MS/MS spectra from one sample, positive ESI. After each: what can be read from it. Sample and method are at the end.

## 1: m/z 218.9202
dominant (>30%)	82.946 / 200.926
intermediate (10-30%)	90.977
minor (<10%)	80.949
Likely inorganic or metal-containing ion. Confidence 0.65. Observed at 0.7 min.

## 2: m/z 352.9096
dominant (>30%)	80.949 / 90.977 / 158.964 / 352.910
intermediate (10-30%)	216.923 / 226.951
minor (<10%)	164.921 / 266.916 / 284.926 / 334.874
Likely inorganic or metal-containing ion. Confidence 0.80. Observed at 0.8 min.

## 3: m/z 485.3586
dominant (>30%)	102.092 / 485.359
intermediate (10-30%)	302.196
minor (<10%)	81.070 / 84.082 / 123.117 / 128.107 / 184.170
Likely CC1(C)CC(OC(=O)CCC(=O)OC2CC(C)(C)N(CCO)C(C)(C)C2)CC(C)(C)N1CCO (C26H48N2O6, [M+H]+). Class: Piperidines. Confidence 0.72. Observed at 2.8 min.
Structure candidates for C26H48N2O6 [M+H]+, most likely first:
- 72% CC1(C)CC(OC(=O)CCC(=O)OC2CC(C)(C)N(CCO)C(C)(C)C2)CC(C)(C)N1CCO
- 4% CCON1C(C)(C)CC(OC(=O)CCC(=O)OC2CC(C)(C)N(OCC)C(C)(C)C2)CC1(C)C
- 24% none of these
Peak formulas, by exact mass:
- 84.082 C5H10N+ tetrahydropyridinium (piperidine type)
- 102.092 C5H12NO+
- 123.117 C9H15+
- 128.107 C7H14NO+
- 184.170 C11H22NO+ (*C1CC(C)(C)N(CCO)C(C)(C)C1)
- 302.196 C15H28NO5+ (*OC(=O)CCC(=O)OC1CC(C)(C)N(CCO)C(C)(C)C1)
- 485.359 precursor

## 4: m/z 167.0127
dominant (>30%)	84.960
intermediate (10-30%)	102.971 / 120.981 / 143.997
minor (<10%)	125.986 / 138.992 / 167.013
Likely inorganic or metal-containing ion. Confidence 0.80. Observed at 3.7 min.

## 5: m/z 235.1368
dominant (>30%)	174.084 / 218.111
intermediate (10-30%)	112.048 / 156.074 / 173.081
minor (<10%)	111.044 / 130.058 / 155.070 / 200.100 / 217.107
The ion is C10H20NO5+. What was isolated is the M+1 isotope of that ion. Observed at 4.5 min.

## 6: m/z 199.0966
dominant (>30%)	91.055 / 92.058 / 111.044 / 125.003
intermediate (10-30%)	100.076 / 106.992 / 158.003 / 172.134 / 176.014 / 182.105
The ion is C10H15O4+. Observed at 4.6 min.

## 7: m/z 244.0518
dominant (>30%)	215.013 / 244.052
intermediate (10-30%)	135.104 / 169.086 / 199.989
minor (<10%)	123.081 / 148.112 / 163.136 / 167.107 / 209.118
No confident match or formula. Observed at 5.3 min.

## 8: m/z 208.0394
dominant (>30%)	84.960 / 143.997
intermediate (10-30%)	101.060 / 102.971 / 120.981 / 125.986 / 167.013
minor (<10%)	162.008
Probably not a sample metabolite as such: calcium adduct ion, CaC7H10N3O2+. Confidence 0.80. Observed at 5.4 min.

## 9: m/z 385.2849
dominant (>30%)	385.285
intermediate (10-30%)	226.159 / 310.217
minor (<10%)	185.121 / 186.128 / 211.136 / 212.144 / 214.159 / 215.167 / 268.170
C24H37N2O2+; most likely C24H36N2O2 as [M+H]+. No structure assigned. Confidence 0.82. Observed at 5.6 min.
Peak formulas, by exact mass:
- 186.128 C13H16N+
- 211.136 C15H17N+•
- 212.144 C15H18N+
- 214.159 C15H20N+
- 215.167 C15H21N+•
- 226.159 C16H20N+
- 268.170 C18H22NO+
- 310.217 C21H28NO+
- 385.285 precursor

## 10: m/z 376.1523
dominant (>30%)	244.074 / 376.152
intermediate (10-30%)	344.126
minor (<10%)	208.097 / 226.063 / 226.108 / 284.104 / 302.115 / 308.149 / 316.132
Losses from the precursor: CH4O to 344.126, C2H4O2 to 316.132. Candidate ion formulas, none certain: C16H27NO7P+ (97% of fragment height). Observed at 5.9 min.

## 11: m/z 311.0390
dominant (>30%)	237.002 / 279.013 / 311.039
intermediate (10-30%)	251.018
C13H16BrN2O2+; most likely C13H15BrN2O2 as [M+H]+. No structure assigned. Confidence 0.79. Observed at 6.0 min.
Structure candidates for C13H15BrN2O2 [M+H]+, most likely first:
- 28% methyl 4-(6-bromo-1-methylbenzimidazol-2-yl)butanoate, COC(=O)CCCc1nc2ccc(Br)cc2n1C
- 8% methyl 4-(5-bromo-1-methylbenzimidazol-2-yl)butanoate, COC(=O)CCCc1nc2cc(Br)ccc2n1C
- 64% none of these
Peak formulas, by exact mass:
- 237.002 C10H10BrN2+
- 251.018 C11H12BrN2+
- 279.013 C12H12BrN2O+
- 311.039 precursor

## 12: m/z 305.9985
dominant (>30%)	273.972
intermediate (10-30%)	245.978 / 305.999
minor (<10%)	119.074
Likely inorganic or metal-containing ion. Confidence 0.65. Observed at 6.4 min.

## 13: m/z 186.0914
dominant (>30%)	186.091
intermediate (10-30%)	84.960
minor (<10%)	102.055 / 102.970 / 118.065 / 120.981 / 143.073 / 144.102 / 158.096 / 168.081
C12H12NO+; most likely C12H11NO as [M+H]+. No structure assigned. Observed at 7.5 min.

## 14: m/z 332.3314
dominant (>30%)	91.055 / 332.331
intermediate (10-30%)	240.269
Benzyl-dimethyl-tetradecylammonium, CCCCCCCCCCCCCC[N+](C)(C)Cc1ccccc1 or a close isomer (C23H42N, [M]+). Class: Benzene and substituted derivatives. Confidence 0.97. Observed at 7.9 min.
Structure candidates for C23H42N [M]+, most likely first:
- 48% Benzyl-dimethyl-tetradecylammonium, CCCCCCCCCCCCCC[N+](C)(C)Cc1ccccc1
- 52% none of these
Peak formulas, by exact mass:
- 91.055 C7H7+
- 240.269 C16H34N+
- 332.331 precursor

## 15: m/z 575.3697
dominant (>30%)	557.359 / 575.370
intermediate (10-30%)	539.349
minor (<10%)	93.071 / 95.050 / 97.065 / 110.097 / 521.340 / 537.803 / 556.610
Tentative composition C32H51N2O7+. Confidence 0.63. Observed at 8.4 min.
Peak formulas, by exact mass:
- 93.071 C7H9+
- 95.050 C6H7O+
- 97.065 C6H9O+
- 110.097 C7H12N+
- 521.340 C32H45N2O4+
- 539.349 C32H47N2O5+
- 557.359 C32H49N2O6+
- 575.370 precursor

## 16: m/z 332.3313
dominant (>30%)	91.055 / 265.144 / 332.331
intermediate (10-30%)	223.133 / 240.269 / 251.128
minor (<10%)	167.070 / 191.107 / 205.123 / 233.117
The ion is C23H42N+. Observed at 8.4 min.

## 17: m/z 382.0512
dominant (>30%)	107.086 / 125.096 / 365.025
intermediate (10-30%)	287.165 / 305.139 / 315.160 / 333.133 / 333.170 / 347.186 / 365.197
Losses from the precursor: NH3 to 365.025. Small ions: 125.096 C8H13O+, 107.086 C8H11+. Candidate ion formulas, none certain: C17H17ClNO5S+ (41% of fragment height); C20H14Cl2N3O+ (34% of fragment height). Observed at 8.4 min.

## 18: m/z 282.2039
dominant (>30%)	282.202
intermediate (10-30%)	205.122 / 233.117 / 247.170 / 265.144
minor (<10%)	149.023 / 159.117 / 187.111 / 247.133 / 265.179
Losses from the precursor: NH3 to 265.179. Observed at 8.6 min.

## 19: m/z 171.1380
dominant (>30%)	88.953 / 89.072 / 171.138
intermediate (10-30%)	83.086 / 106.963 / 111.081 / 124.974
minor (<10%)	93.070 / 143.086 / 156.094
C10H19O2+; most likely C10H18O2 as [M+H]+. No structure assigned. Observed at 8.6 min.

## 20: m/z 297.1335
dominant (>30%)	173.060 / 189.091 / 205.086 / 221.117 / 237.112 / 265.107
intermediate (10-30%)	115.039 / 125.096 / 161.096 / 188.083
C15H21O6+; most likely C15H20O6 as [M+H]+. No structure assigned. Confidence 0.88. Observed at 8.7 min.
Peak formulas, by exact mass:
- 115.039 C5H7O3+
- 125.096 C8H13O+
- 161.096 C11H13O+
- 188.083 C12H12O2+•
- 189.091 C12H13O2+
- 205.086 C12H13O3+
- 221.117 C13H17O3+
- 237.112 C13H17O4+
- 265.107 C14H17O5+

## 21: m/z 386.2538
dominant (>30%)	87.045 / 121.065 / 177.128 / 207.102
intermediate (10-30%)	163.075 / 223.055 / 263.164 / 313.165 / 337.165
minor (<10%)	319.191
Candidate ion formulas, none certain: C20H36NO6+ (64% of fragment height). Under C20H36NO6+: fragments: 319.191 C19H27O4+, 313.165 C16H25O6+, 207.102 C12H15O3+, 177.128 C12H17O+, 163.075 C10H11O2+, 121.065 C8H9O+, 87.045 C4H7O2+. Observed at 8.8 min.

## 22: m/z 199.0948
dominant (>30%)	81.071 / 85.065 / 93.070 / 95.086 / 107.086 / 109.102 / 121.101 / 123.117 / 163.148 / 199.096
Tentative composition C10H15O4+. Confidence 0.87. Observed at 8.8 min.
Peak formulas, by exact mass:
- 81.071 C6H9+
- 85.065 C5H9O+
- 93.070 C7H9+
- 95.086 C7H11+
- 107.086 C8H11+
- 109.102 C8H13+
- 121.101 C9H13+
- 199.096 precursor

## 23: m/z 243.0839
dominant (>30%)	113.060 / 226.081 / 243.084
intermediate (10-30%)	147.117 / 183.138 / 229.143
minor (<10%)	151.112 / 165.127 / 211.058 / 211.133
C15H15OS+; most likely C15H14OS as [M+H]+. No structure assigned. This scan alone may not settle the call. Confidence 0.84. Observed at 9.0 min.
Structure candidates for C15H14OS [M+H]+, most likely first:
- 8% 9,9-dimethylthioxanthene 10-oxide, CC1(C)c2ccccc2S(=O)c2ccccc21
- 6% 2,7-dimethyl-9H-thioxanthene 10-oxide, Cc1ccc2c(c1)Cc1cc(C)ccc1S2=O
- 3% 2-ethyl-8-methyldibenzothiophene 5-oxide, CCc1ccc2c(c1)-c1cc(C)ccc1S2=O
- 3% 1,2-dimethyl-9H-thioxanthene 10-oxide, Cc1ccc2c(c1C)Cc1ccccc1S2=O
- 80% none of these
Peak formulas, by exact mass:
- 211.058 C14H11S+
- 226.081 C15H14S+•
- 243.084 precursor

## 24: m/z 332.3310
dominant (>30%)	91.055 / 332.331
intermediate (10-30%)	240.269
Benzyl-dimethyl-tetradecylammonium, CCCCCCCCCCCCCC[N+](C)(C)Cc1ccccc1 or a close isomer (C23H42N, [M]+). Confidence 0.97. Observed at 9.1 min.
Structure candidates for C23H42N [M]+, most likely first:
- 48% Benzyl-dimethyl-tetradecylammonium, CCCCCCCCCCCCCC[N+](C)(C)Cc1ccccc1
- 52% none of these
Peak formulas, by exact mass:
- 91.055 C7H7+
- 240.269 C16H34N+
- 332.331 precursor

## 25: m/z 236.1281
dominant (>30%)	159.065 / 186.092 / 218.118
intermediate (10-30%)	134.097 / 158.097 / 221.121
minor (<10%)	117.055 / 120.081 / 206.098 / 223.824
C13H18NO3+; most likely C13H17NO3 as [M+H]+. No structure assigned. Confidence 0.95. Observed at 9.1 min.
Peak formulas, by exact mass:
- 120.081 C8H10N+
- 134.097 C9H12N+
- 158.097 C11H12N+
- 186.092 C12H12NO+
- 218.118 C13H16NO2+

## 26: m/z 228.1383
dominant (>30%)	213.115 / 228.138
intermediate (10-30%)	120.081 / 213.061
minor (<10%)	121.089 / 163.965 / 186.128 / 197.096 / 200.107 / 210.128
C15H18NO+; most likely C15H17NO as [M+H]+. No structure assigned. Confidence 0.81. Observed at 9.2 min.
Peak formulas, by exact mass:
- 120.081 C8H10N+
- 121.089 C8H11N+•
- 186.128 C13H16N+
- 197.096 C14H13O+
- 200.107 C13H14NO+
- 210.128 C15H16N+
- 213.115 C14H15NO+•
- 228.138 precursor

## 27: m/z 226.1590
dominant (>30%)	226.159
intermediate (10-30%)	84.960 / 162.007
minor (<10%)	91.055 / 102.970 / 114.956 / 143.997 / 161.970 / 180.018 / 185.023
Tentative composition C16H20N+. The call may need more than this one scan. Observed at 9.4 min.

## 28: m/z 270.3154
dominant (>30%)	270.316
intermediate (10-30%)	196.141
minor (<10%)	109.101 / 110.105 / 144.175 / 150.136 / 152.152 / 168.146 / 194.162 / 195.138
Small ions: 144.175 C9H22N+. Observed at 9.8 min.

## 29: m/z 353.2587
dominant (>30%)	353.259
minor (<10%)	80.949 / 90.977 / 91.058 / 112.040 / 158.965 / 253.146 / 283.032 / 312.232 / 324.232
Small ions: 112.040 C5H6NO2+. Observed at 10.0 min.

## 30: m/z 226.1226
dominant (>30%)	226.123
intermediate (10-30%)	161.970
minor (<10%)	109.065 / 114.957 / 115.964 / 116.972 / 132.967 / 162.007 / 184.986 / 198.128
Tentative composition C15H16NO+. Observed at 10.1 min.

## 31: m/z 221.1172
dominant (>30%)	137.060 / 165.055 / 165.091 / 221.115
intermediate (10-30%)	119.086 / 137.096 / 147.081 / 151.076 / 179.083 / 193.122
Losses from the precursor: CO to 193.122, C4H8 to 165.055. Candidate ion formulas, none certain: C13H17O3+ (76% of fragment height). Under C13H17O3+: fragment formulas: 193.122 C12H17O2+, 165.091 C10H13O2+, 165.055 C9H9O3+, 151.076 C9H11O2+, 147.081 C10H11O+, 137.096 C9H13O+, 137.060 C8H9O2+, 119.086 C9H11+. Observed at 10.2 min.

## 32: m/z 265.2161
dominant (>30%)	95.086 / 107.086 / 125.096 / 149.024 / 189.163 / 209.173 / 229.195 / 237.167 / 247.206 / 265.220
The ion is C17H29O2+. Confidence 1.00. Observed at 10.3 min.
Structure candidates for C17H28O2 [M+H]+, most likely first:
- 16% Cedryl acetate, CC(=O)OC1(C)CCC23CC1C(C)(C)C2CCC3C
- 3% CC12CCC3C(C)(C)C(O)CCC3(C)C1CCC2=O
- 81% none of these
Peak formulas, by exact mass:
- 95.086 C7H11+
- 107.086 C8H11+
- 125.096 C8H13O+
- 189.163 C14H21+
- 229.195 C17H25+
- 247.206 C17H27O+
- 265.220 precursor

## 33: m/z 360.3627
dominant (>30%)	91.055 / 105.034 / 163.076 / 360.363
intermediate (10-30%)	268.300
The ion is C25H46N+. Much of the strong signal is not assigned to this ion. Observed at 10.5 min.

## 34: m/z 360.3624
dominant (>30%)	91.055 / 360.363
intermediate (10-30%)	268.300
Cetalkonium, CCCCCCCCCCCCCCCC[N+](C)(C)Cc1ccccc1 or a close isomer (C25H46N, [M]+). Confidence 0.94. Observed at 10.6 min.
Structure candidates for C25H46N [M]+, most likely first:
- 94% Cetalkonium, CCCCCCCCCCCCCCCC[N+](C)(C)Cc1ccccc1
- 6% none of these
Peak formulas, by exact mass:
- 91.055 C7H7+
- 268.300 C18H38N+
- 360.363 precursor

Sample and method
Source given for the study: environmental samples
Mass spectrometer: Q Exactive
Preparation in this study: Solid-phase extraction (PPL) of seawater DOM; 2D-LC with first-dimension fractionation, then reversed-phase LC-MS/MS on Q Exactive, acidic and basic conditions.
This injection: method: acidic mobile phase; material: seawater dissolved organic matter; setting: surface seawater, pier
Dataset: 2D-DOM I
